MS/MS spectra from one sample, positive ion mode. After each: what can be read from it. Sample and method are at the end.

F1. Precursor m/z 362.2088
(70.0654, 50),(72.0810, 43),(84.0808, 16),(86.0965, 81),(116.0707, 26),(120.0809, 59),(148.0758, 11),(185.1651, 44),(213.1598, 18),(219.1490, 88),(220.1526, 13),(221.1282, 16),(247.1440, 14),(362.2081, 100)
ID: C19H28N3O4+; most likely C19H27N3O4 as [M+H]+. No structure assigned. Confidence 0.78. RT = 2.3 min.
Ranked candidates for C19H27N3O4 [M+H]+: 33% Val-Phe-Pro, CC(C)C(N)C(=O)NC(Cc1ccccc1)C(=O)N1CCCC1C(=O)O; 67% something else
Peaks: 362.2081 C19H28N3O4+ precursor; 247.1440 C14H19N2O2+ loss of C5H9NO2; 221.1282 C12H17N2O2+ loss of C7H11NO2; 219.1490 C13H19N2O+ loss of C6H9NO3; 213.1598 C11H21N2O2+ loss of C8H7NO2; 185.1651 C10H21N2O+ loss of C9H7NO3; 148.0758 C9H10NO+; 120.0809 C8H10N+; 116.0707 C5H10NO2+; 86.0965 C5H12N+; 84.0808 C5H10N+; 72.0810 C4H10N+; 70.0654 C4H8N+

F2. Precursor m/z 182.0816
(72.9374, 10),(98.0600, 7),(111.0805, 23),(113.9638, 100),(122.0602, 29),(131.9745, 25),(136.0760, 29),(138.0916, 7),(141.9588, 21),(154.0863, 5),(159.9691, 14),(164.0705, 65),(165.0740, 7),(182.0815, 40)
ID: Ion formula probably C9H12NO3+. RT = 2.3 min

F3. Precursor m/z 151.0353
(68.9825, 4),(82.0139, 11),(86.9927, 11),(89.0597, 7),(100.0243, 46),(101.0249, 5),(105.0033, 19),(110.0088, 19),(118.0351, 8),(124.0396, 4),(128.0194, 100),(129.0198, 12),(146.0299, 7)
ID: Reads as magnesium adduct ion (MgC5H7N2O2+). Confidence 0.79. RT = 2.3 min

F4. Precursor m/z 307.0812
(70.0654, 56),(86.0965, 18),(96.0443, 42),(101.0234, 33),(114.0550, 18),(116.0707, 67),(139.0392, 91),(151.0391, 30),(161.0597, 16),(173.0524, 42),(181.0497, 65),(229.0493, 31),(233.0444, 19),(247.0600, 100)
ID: Losses from the precursor: C2H4O2 to 247.0600. By mass alone: 139.0392 C7H7O3+, 116.0707 C5H10NO2+, 114.0550 C5H8NO2+, 101.0234 C4H5O3+, 96.0443 C5H6NO+, 86.0965 C5H12N+, 70.0654 C4H8N+. No confident formula. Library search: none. RT = 2.3 min

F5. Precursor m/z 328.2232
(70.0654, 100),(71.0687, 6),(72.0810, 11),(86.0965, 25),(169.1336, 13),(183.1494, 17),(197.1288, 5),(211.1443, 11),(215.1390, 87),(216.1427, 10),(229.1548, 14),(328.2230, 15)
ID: Tentatively CCC(C)C(NC(=O)C1CCCN1C(=O)C(N)C(C)C)C(=O)O or a related isomer (C16H29N3O4, [M+H]+). Class: Carboxylic acids and derivatives. Confidence 0.52. RT = 2.3 min.
Ranked candidates for C16H29N3O4 [M+H]+: 28% Ile-Pro-Val, CCC(C)C(N)C(=O)N1CCCC1C(=O)NC(C(=O)O)C(C)C; 10% Leu-Pro-Val, CC(C)CC(N)C(=O)N1CCCC1C(=O)NC(C(=O)O)C(C)C; 3% CCC(C)C(NC(=O)C1CCCN1C(=O)C(N)C(C)C)C(=O)O; 59% something else
Peaks: 328.2230 C16H30N3O4+ precursor; 229.1548 C11H21N2O3+ loss of C5H9NO; 215.1390 C10H19N2O3+ loss of C6H11NO; 211.1443 C11H19N2O2+ loss of C5H11NO2; 197.1288 C10H17N2O2+ loss of C6H13NO2; 183.1494 C10H19N2O+ loss of C6H11NO3; 169.1336 C9H17N2O+ loss of C7H13NO3; 86.0965 C5H12N+; 72.0810 C4H10N+; 70.0654 C4H8N+

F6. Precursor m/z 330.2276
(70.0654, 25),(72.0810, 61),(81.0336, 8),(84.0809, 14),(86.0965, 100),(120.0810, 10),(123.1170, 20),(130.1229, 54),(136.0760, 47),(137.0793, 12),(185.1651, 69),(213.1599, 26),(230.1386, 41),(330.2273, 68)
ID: C17H32NO5+; most likely C17H31NO5 as [M+H]+. No structure assigned. A better scan would help confirm this. Confidence 0.90. RT = 2.4 min.
Peaks: 330.2273 C17H32NO5+ precursor; 230.1386 C11H20NO4+ loss of C6H12O; 136.0760 C8H10NO+ loss of C9H22O4; 130.1229 C7H16NO+; 123.1170 C9H15+; 120.0810 C8H10N+; 86.0965 C5H12N+; 84.0809 C5H10N+; 81.0336 C5H5O+; 72.0810 C4H10N+; 70.0654 C4H8N+

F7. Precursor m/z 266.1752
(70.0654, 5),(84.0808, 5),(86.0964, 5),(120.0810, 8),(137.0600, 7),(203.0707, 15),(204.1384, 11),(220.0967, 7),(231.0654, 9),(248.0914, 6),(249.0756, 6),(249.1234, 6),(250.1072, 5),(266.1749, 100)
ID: Ion formula probably C15H24NO3+. RT = 2.3 min

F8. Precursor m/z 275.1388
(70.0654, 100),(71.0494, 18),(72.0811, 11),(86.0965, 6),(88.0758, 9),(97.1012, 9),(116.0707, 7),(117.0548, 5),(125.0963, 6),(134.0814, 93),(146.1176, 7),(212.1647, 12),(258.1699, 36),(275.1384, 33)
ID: The ion is C15H19N2O3+. Class: Carboxylic acids and derivatives. A better scan would help confirm this. Confidence 0.97. RT = 2.3 min.
Peaks: 275.1384 C15H19N2O3+ precursor; 134.0814 C5H12NO3+ loss of C10H7N; 125.0963 C8H13O+ loss of C7H6N2O2; 117.0548 C5H9O3+ loss of C10H10N2; 116.0707 C5H10NO2+ loss of C10H9NO; 97.1012 C7H13+ loss of C8H6N2O3; 88.0758 C4H10NO+ loss of C11H9NO2; 86.0965 C5H12N+ loss of C10H7NO3; 72.0811 C4H10N+; 71.0494 C4H7O+; 70.0654 C4H8N+

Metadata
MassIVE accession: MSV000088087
